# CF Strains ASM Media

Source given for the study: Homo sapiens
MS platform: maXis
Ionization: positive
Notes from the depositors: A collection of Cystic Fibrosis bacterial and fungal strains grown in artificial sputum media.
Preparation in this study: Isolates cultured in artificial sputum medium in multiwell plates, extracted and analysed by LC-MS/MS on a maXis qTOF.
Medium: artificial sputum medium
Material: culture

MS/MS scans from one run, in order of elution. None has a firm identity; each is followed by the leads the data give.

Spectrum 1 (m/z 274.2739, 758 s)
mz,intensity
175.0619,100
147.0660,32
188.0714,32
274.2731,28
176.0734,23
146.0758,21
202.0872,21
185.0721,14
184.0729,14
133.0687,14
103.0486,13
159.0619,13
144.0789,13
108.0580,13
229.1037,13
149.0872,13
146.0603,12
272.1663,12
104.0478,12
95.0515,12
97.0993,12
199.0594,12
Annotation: Ion formula probably C16H36NO2+. Much of the strong signal is not assigned to this ion.

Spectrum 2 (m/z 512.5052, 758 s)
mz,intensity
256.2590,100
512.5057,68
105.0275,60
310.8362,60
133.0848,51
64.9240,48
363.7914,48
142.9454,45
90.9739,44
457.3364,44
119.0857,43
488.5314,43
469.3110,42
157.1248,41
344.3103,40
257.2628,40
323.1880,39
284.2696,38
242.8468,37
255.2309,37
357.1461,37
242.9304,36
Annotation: Ion formula probably C32H66NO3+. This scan alone may not settle the call. Much of the strong signal is not assigned to this ion.

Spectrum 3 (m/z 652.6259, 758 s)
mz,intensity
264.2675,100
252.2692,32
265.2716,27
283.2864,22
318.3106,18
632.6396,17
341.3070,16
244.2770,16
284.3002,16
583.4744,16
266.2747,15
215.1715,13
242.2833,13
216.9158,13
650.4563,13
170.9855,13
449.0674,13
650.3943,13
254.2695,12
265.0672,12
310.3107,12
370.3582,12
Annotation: Likely the lipid Cer 41:1;O3 (C41H81NO4, [M+H]+). Much of the strong signal is not assigned to this ion.

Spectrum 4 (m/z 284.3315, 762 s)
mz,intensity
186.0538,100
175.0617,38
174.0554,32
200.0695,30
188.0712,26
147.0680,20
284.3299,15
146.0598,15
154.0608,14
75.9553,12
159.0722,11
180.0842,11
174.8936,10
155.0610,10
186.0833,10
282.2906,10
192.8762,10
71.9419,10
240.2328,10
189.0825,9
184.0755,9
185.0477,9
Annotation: Ion formula probably C19H42N+. Much of the strong signal is not assigned to this ion.

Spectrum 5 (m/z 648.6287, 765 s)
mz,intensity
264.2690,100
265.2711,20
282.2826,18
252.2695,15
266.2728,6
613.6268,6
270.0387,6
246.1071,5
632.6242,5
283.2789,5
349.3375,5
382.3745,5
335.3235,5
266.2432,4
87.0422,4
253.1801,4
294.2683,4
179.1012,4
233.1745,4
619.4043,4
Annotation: Tentatively the lipid Cer 42:2;O2 (C42H81NO3, [M+H]+). This scan alone may not settle the call. Confidence 0.69.
Peak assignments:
252.2695: C17H34N+
253.1801: C15H25O3+
264.2690: C18H34N+

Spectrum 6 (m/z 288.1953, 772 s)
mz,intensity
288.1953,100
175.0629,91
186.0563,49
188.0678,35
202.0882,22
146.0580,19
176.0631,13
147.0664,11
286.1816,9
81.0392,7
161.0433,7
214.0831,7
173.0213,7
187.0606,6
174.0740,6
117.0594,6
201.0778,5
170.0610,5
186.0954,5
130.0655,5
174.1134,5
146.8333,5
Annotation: Composition C18H26NO2+; not identified further. This scan alone may not settle the call.

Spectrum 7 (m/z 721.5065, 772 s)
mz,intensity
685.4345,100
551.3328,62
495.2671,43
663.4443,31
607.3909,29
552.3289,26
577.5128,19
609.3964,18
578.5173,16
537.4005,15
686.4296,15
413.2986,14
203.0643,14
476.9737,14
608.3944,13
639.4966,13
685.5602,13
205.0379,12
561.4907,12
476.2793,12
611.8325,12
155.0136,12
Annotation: Ion formula probably C44H70N2O4P+. Another ion of the same compound would help confirm this. Confidence 0.73.
Peak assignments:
205.0379: C6H10N2O4P+
495.2671: C30H40O4P+
551.3328: C34H48O4P+ (C10H22N2 lost)
577.5128: C39H65N2O+ (C5H5O3P lost)
607.3909: C38H56O4P+ (C6H14N2 lost)

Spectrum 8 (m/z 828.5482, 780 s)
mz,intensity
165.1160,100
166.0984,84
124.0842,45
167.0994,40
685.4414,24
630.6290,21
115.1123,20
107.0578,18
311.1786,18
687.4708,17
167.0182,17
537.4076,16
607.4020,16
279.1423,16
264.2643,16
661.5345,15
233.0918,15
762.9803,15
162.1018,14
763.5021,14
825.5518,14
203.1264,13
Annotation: Tentatively the lipid PC 40:8;O (C48H80NO9P, [M+H-H2O]+). This scan alone may not settle the call. Confidence 0.58.
Peak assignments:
115.1123: C7H15O+
203.1264: C10H19O4+
233.0918: C10H18O4P+
537.4076: C32H58O4P+
661.5345: C41H74O4P+ (C7H5NO4 lost)

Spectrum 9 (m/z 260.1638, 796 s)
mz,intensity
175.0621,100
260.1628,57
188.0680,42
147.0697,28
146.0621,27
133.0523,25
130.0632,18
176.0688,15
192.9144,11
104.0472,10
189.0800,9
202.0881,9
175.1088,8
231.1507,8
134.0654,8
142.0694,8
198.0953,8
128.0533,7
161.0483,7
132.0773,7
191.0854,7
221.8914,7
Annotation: Composition C16H22NO2+; not identified further. This scan alone may not settle the call.
